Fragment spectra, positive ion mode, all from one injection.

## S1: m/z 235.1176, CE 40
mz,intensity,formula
56.9650,17,
57.0701,14,C4H9+ (C6H10O6 lost)
59.0493,21,C3H7O+ (C7H12O5 lost)
87.0443,45,C4H7O2+ (C6H12O4 lost)
89.0599,26,C4H9O2+ (C6H10O4 lost)
91.0542,2,
100.9912,8,
103.0391,100,C4H7O3+ (C6H12O3 lost)
103.0752,2,
105.0699,3,
119.0018,22,
131.9937,3,
137.0122,5,
143.0014,3,
145.0172,5,
161.0120,3,
163.0279,14,
179.1068,8,
Result: C10H19O6+; most likely C10H18O6 as [M+H]+. No structure assigned.

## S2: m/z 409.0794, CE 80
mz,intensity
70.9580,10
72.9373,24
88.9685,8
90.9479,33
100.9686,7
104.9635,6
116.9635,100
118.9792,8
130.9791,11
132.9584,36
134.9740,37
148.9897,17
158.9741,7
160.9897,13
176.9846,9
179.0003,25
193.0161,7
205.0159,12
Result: Likely inorganic or metal-containing ion.

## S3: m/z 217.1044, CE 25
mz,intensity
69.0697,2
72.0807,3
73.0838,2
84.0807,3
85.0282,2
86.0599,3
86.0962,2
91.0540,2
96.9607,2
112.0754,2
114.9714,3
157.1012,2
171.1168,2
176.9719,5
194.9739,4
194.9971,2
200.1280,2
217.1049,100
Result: Small ions: 171.1168 C13H15+, 157.1012 C12H13+, 112.0754 C6H10NO+, 91.0540 C7H7+, 86.0962 C5H12N+, 86.0599 C4H8NO+, 84.0807 C5H10N+, 72.0807 C4H10N+. No formula scored well. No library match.

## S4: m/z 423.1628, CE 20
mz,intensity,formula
199.0216,6,C6H8NaO6+
247.0957,7,
247.1308,100,C13H20NaO3+ (C6H8O6 lost)
248.0234,5,
266.0340,3,
423.1617,13,C19H28NaO9+ (precursor)
Result: Tentative composition C19H28NaO9+.

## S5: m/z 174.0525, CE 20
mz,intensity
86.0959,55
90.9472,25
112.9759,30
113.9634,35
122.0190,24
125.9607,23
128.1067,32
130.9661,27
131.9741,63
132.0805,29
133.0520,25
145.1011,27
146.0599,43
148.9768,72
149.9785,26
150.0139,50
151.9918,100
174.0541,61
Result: No formula scored well. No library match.

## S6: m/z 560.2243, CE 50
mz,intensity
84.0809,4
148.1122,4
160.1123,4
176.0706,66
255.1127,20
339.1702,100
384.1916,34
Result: Losses from the precursor: C6H8O6 to 384.1916. Candidate ion formulas, none certain: C27H34N3O10+ (98% of fragment height). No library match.

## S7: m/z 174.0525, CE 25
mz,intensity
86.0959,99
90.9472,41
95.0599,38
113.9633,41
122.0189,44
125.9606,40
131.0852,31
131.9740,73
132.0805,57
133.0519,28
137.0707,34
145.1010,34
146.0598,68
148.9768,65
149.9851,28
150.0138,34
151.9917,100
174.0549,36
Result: No formula scored well. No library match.

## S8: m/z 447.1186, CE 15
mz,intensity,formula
57.0698,2,
85.1012,4,
99.0554,2,
149.0232,3,
231.0963,2,
254.0595,100,C10H12N3O3S+ (C6H11NO6 lost)
257.0765,2,
271.0601,22,
271.0954,2,
314.1518,3,
401.0634,4,
401.1120,4,C15H21N4O7S+ (CH2O2 lost)
419.1231,11,C15H23N4O8S+ (CO lost)
430.0912,5,C16H20N3O9S+ (NH3 lost)
447.1130,19,
Result: C16H23N4O9S+; most likely C16H19N3O9S as [M+NH4]+. No structure assigned.
Ranked candidates for C16H19N3O9S [M+NH4]+: Cc1cc(N(C2OC(C(=O)O)C(O)C(O)C2O)S(=O)(=O)c2ccc(N)cc2)no1: 0.39 | Cc1cc(NS(=O)(=O)c2ccc(NC3OC(C(=O)O)C(O)C(O)C3O)cc2)no1 (in silico): 0.04 | not listed: 0.57

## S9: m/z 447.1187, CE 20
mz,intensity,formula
99.0554,4,
104.0528,5,C4H10NS+
116.0706,4,
156.0119,4,C6H6NO2S+
166.0721,4,
254.0596,100,C10H12N3O3S+ (C6H11NO6 lost)
256.1678,4,
257.0774,5,C10H13N2O6+ (C6H10N2O3S lost)
266.2593,4,
271.0604,67,
271.0957,7,C8H19N2O6S+ (C8H4N2O3 lost)
271.1104,4,
314.1532,4,
331.0663,7,
382.8307,4,
401.0640,4,
419.1240,6,C15H23N4O8S+ (CO lost)
429.0662,4,
Result: C16H23N4O9S+; most likely C16H19N3O9S as [M+NH4]+. No structure assigned. A better scan would help confirm this.
Ranked candidates for C16H19N3O9S [M+NH4]+: Cc1cc(N(C2OC(C(=O)O)C(O)C(O)C2O)S(=O)(=O)c2ccc(N)cc2)no1: 0.35 | Cc1cc(NS(=O)(=O)c2ccc(NC3OC(C(=O)O)C(O)C(O)C3O)cc2)no1 (in silico): 0.04 | not listed: 0.61

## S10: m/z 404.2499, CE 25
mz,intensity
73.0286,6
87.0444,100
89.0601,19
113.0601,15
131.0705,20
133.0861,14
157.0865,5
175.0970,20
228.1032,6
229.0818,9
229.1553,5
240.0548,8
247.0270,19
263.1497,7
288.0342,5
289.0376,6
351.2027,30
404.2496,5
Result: Small ions: 157.0865 C8H13O3+, 133.0861 C6H13O3+, 131.0705 C6H11O3+, 113.0601 C6H9O2+, 89.0601 C4H9O2+, 87.0444 C4H7O2+, 73.0286 C3H5O2+. No formula scored well. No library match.

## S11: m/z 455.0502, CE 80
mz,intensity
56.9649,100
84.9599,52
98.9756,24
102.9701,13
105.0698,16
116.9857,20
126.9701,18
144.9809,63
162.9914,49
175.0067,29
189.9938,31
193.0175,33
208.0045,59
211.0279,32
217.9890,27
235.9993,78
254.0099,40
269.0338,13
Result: Reads as calcium adduct ion (CaC17H19O12+).

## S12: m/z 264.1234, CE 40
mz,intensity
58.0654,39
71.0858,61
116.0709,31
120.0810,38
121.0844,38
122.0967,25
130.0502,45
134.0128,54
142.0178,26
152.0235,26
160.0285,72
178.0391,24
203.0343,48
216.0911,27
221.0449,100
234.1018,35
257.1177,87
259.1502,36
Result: Small ions: 130.0502 C5H8NO3+, 122.0967 C8H12N+, 120.0810 C8H10N+, 116.0709 C5H10NO2+, 71.0858 C5H11+, 58.0654 C3H8N+. No formula scored well. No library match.

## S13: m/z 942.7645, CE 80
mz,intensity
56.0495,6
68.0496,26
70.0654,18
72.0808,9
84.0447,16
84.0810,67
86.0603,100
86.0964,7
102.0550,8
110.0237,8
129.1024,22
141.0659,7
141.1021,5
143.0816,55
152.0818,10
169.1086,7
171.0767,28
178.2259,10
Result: Small ions: 171.0767 C7H11N2O3+, 169.1086 C7H13N4O+, 152.0818 C7H10N3O+, 143.0816 C6H11N2O2+, 141.1021 C7H13N2O+, 141.0659 C6H9N2O2+, 129.1024 C6H13N2O+, 110.0237 C5H4NO2+, 102.0550 C4H8NO2+, 86.0964 C5H12N+, 86.0603 C4H8NO+, 84.0810 C5H10N+, 84.0447 C4H6NO+, 72.0808 C4H10N+, 70.0654 C4H8N+, 68.0496 C4H6N+, 56.0495 C3H6N+. No formula scored well. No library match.

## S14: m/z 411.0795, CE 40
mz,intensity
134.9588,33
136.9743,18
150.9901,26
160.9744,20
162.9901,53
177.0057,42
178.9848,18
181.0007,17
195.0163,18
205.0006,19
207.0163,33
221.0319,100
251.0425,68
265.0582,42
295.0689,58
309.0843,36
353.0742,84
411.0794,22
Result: No formula scored well. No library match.

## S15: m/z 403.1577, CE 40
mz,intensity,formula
70.0651,8,
72.0809,7,
85.0284,6,C4H5O2+
86.0966,6,
107.0856,6,C8H11+
116.0702,6,
121.1009,8,C9H13+
149.0960,6,C10H13O+
175.1186,14,
181.0868,5,C10H13O3+
181.9924,9,
191.1066,9,C12H15O2+
199.0869,7,
201.1232,12,
227.1261,100,C10H20NaO4+ (C6H8O6 lost)
228.0127,6,
258.0235,6,
288.2023,7,
Result: C16H28NaO10+; most likely C16H28O10 as [M+Na]+. No structure assigned. A better scan would help confirm this.

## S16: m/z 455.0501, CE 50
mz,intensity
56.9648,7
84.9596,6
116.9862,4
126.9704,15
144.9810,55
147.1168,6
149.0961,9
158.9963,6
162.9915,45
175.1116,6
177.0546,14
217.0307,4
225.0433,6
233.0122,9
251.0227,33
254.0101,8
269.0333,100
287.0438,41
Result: Likely metal adduct ion.

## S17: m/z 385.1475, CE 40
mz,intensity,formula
70.0653,4,
85.0286,5,C4H5O2+
114.0662,4,
130.0651,4,
131.0685,3,
142.0178,7,
160.0281,4,
160.0764,3,
164.0707,3,
167.0707,14,C9H11O3+
191.1059,5,
191.1183,14,
203.0347,5,C11H7O4+ (C5H19NaO5 lost)
209.0807,3,
209.1152,100,C10H18NaO3+ (C6H8O6 lost)
209.1652,6,
257.1175,5,
385.1461,33,C16H26NaO9+ (precursor)
Result: C16H26NaO9+; most likely C16H26O9 as [M+Na]+. No structure assigned. A better scan would help confirm this.

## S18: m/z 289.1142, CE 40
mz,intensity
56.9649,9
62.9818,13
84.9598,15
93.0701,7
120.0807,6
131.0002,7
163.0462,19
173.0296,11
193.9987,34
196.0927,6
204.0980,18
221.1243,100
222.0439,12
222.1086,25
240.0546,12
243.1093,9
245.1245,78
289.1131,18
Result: Losses from the precursor: CO2 to 245.1245. Small ions: 120.0807 C8H10N+, 93.0701 C7H9+. No formula scored well. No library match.

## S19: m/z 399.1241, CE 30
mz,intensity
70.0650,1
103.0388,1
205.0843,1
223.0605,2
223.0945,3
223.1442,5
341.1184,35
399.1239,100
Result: Tentative composition C17H23N2O7S+. Another ion of the same compound would help confirm this.

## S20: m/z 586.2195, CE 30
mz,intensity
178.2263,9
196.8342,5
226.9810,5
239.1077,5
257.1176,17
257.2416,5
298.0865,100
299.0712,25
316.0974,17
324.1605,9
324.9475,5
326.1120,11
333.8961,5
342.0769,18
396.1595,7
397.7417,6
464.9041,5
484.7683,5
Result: Candidate ion formulas, none certain: C32H32N3O8+ (64% of fragment height). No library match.

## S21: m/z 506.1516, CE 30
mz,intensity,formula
85.0285,7,C4H5O2+
102.0551,7,
113.0236,4,
122.0273,3,
131.0341,3,
137.0601,100,C8H9O2+
141.0186,36,C6H5O4+
159.0291,11,C6H7O5+
159.0922,3,
173.0561,7,
177.0548,5,C10H9O3+
188.0707,5,C11H10NO2+
205.0977,4,
213.0552,3,
302.0997,5,
313.0537,8,
330.1348,8,C18H20NO5+ (C2H8O9 lost)
331.0636,27,
Result: Tentative composition C20H28NO14+. A better scan would help confirm this.

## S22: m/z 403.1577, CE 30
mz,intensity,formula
72.0807,2,
178.2256,3,
181.9931,2,
191.1064,5,C12H15O2+
201.1237,2,
209.1169,3,
227.0809,5,
227.1252,100,C10H20NaO4+ (C6H8O6 lost)
227.1456,3,
229.0381,3,
275.0505,3,
276.0348,3,
288.2025,6,
299.0499,3,
315.0449,2,
317.0610,4,
397.7607,2,
403.1577,3,C16H28NaO10+ (precursor)
Result: Tentative composition C16H28NaO10+. Another ion of the same compound would help confirm this.

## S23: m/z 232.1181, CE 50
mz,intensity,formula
55.0180,21,C3H3O+ (C7H15NO4 lost)
56.9649,36,
69.0700,39,C5H9+ (C5H9NO5 lost)
72.0444,9,C3H6NO+ (C7H12O4 lost)
73.0286,29,C3H5O2+ (C7H13NO3 lost)
84.9597,7,
86.0966,100,C5H12N+ (C5H6O5 lost)
91.0541,10,C7H7+ (C3H11NO5 lost)
96.9835,7,
100.0395,39,C4H6NO2+ (C6H12O3 lost)
101.0235,29,C4H5O3+ (C6H13NO2 lost)
114.9940,5,
118.0651,6,C8H8N+ (C2H10O5 lost)
132.0808,13,C9H10N+ (CH8O5 lost)
144.0806,4,
174.1277,19,
178.0175,13,
196.0282,27,
Result: [M+H]+ of C10H17NO5; a weak lead is 2-(3-carboxypropanoylamino)-3-methylpentanoic acid, CCC(C)C(NC(=O)CCC(=O)O)C(=O)O or something close to it.
Ranked candidates for C10H17NO5 [M+H]+: 2-(3-carboxypropanoylamino)-3-methylpentanoic acid, CCC(C)C(NC(=O)CCC(=O)O)C(=O)O: 0.21 | N-succinyl-leucine, CC(C)CC(NC(=O)CCC(=O)O)C(=O)O: 0.13 | not listed: 0.66

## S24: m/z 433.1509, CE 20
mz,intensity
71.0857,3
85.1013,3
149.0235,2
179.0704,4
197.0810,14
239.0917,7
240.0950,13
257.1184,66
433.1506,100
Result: Losses from the precursor: C6H8O6 to 257.1184. No formula scored well. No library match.

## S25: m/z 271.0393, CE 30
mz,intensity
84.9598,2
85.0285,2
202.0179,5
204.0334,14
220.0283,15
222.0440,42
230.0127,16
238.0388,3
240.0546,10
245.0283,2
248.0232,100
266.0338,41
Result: Likely metal adduct ion.

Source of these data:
Study organism: Homo sapiens
Project: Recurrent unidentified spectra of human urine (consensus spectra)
